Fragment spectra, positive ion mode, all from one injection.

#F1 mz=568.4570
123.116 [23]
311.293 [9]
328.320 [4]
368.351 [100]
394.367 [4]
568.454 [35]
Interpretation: C33H62NO6+; most likely C33H61NO6 as [M+H]+. No structure assigned. Retention 42.0 min.
Fragment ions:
123.116 C9H15+
311.293 C20H39O2+
368.351 C23H46NO2+
394.367 C25H48NO2+
568.454 C33H62NO6+ precursor
Ranked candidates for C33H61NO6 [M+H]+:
CCCCCCCCCCCCCCCCCC(=O)OCCN1C(C)(C)CC(OC(=O)CCC(=O)O)CC1(C)C (in silico) (0.21)
not listed (0.79)

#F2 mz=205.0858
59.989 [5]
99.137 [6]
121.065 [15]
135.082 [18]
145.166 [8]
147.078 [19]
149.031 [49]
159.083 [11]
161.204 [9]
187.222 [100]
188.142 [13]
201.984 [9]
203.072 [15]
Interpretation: Composition C12H13O3+; not identified further. This scan alone may not settle the call. Some main peaks are unassigned, so the spectrum may be mixed. Retention 41.8 min.

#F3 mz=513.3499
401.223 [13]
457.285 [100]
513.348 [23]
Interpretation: Tentative composition C32H50O3P+. Retention 41.5 min.
Fragment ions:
401.223 C24H34O3P+
457.285 C28H42O3P+
513.348 C32H50O3P+ precursor
Ranked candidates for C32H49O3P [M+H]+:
CC(C)COp1oc2c(C(C)(C)C)cc(C(C)(C)C)cc2c2cc(C(C)(C)C)cc(C(C)(C)C)c2o1 (0.12)
CCCCOp1oc2c(C(C)(C)C)cc(C(C)(C)C)cc2c2cc(C(C)(C)C)cc(C(C)(C)C)c2o1 (in silico) (0.08)
CC(C)COp1oc2c(CC(C)C)cc(CC(C)C)cc2c2cc(CC(C)C)cc(CC(C)C)c2o1 (0.04)
not listed (0.76)

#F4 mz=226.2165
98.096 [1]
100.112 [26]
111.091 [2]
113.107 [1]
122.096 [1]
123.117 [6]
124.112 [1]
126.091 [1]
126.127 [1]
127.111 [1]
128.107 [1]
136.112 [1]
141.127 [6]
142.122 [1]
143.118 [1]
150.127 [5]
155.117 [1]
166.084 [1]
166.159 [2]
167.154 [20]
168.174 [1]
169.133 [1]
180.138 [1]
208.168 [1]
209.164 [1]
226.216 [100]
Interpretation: Tentative composition C14H28NO+. This spectrum alone may not be enough to confirm it. Retention 41.5 min.
Fragment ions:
100.112 C6H14N+
122.096 C8H12N+
123.117 C9H15+
141.127 C9H17O+
142.122 C8H16NO+
166.159 C11H20N+
168.174 C11H22N+
226.216 C14H28NO+ precursor

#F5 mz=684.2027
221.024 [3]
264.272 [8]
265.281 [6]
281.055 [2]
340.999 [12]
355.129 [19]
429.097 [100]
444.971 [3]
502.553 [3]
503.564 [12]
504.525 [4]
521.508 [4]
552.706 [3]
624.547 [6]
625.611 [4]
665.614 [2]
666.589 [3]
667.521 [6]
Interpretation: Likely siloxane background ion. This scan alone may not settle the call. Retention 41.2 min.

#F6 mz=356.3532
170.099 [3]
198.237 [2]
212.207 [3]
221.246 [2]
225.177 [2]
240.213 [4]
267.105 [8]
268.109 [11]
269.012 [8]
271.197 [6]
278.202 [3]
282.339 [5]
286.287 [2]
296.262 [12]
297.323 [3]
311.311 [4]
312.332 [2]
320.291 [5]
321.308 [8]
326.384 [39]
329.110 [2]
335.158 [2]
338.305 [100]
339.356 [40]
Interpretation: Tentative composition C22H46NO2+. This scan alone may not settle the call. Retention 41.6 min.

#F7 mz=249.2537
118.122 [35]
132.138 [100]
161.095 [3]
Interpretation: By mass alone: 132.138 C7H18NO+, 118.122 C6H16NO+. Retention 41.9 min.

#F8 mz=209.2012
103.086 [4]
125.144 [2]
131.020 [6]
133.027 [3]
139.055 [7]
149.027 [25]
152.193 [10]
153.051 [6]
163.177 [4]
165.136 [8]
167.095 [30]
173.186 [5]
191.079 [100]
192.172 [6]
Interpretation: Composition C13H25N2+; not identified further. This scan alone may not settle the call. Some main peaks are unassigned, so the spectrum may be mixed. Retention 41.0 min.

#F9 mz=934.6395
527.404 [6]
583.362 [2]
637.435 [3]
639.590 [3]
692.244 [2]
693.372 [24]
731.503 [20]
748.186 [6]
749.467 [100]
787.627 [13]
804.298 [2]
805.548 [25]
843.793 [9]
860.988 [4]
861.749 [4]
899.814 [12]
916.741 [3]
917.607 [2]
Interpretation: Tentative composition C56H88NO10+. This scan alone may not settle the call. Retention 41.1 min.

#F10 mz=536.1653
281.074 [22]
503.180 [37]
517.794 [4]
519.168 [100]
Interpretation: Likely siloxane background ion. This scan alone may not settle the call. Retention 41.7 min.

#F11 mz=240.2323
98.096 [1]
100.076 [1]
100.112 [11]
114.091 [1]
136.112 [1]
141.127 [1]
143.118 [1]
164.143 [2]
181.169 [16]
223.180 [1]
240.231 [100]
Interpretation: Tentative composition C15H30NO+. Retention 42.1 min.

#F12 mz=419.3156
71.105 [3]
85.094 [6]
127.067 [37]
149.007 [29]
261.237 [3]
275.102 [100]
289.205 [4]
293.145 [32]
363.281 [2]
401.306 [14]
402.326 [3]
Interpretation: Composition C26H43O4+; not identified further. This scan alone may not settle the call. Some main peaks are unassigned, so the spectrum may be mixed. Retention 41.3 min.

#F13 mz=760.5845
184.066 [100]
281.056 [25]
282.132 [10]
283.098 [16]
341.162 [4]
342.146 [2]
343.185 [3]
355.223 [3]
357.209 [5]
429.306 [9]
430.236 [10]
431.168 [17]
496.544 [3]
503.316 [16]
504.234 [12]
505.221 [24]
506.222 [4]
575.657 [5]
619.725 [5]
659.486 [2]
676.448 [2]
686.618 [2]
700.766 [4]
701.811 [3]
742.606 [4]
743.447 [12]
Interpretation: Probably PC 34:1, C42H82NO8P, as [M+H]+. Retention 42.0 min.
Fragment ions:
281.056 C13H14O5P+
282.132 C14H20NO5+
503.316 C26H48O7P+

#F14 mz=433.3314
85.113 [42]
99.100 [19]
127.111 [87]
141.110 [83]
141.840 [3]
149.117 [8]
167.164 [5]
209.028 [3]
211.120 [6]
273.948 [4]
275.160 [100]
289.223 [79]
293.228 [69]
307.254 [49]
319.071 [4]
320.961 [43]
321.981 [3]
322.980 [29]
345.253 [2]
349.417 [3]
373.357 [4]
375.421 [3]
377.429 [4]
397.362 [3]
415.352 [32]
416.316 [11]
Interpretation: Tentative composition C27H45O4+. Some main peaks are unassigned, so the spectrum may be mixed. Retention 41.3 min.

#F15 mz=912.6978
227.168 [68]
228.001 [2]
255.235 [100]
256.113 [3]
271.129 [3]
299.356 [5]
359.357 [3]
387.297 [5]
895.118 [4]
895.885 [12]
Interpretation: Composition C48H98NO14+; not identified further. This scan alone may not settle the call. Some main peaks are unassigned, so the spectrum may be mixed. Retention 41.9 min.

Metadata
Species: Homo sapiens
MS platform: LTQ Orbitrap Velos
Study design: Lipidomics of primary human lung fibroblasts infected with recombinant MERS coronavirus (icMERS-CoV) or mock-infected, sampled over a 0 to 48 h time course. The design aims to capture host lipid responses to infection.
Sample: method: lipidomics LC-MS/MS, HSST3 column, positive mode; time: 12 h; material: primary lung fibroblasts; treatment: mock infection (control)
Study: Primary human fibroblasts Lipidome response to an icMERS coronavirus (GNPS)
